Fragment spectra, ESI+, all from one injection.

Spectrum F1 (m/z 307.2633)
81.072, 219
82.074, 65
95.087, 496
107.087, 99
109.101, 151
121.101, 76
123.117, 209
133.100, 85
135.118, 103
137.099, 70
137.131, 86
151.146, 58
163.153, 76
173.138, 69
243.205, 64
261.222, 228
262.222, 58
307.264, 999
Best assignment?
Ion formula C20H35O2+; adduct and structure open. A better scan would help confirm this. Retention 417 s.

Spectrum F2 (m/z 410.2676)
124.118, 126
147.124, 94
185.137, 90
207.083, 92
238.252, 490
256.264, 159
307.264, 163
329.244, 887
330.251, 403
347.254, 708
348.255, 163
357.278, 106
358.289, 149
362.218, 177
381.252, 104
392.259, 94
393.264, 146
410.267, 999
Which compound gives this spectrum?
Ion formula C19H41NO6P+; adduct and structure open. A better scan would help confirm this. Retention 417 s.

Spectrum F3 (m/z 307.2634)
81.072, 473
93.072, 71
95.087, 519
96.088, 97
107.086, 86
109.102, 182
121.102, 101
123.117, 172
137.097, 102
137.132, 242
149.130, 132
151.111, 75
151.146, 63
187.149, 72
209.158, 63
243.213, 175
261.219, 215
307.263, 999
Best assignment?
Ion formula C20H35O2+; adduct and structure open. A better scan would help confirm this. Retention 418 s.

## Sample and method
Source: Mus musculus
Instrument: maXis
Study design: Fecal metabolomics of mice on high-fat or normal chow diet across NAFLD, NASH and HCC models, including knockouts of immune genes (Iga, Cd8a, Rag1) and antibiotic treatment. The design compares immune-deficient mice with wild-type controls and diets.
Run details: antibiotics: none; method: reverse phase C18, ESI positive, maXis Impact HD; extract: ethanol-water (9:1); material: feces; health: NASH, obesity, HCC; time: 11 months; strain: C57Bl/6; genotype: wild type; treatment: high-fat diet
Title: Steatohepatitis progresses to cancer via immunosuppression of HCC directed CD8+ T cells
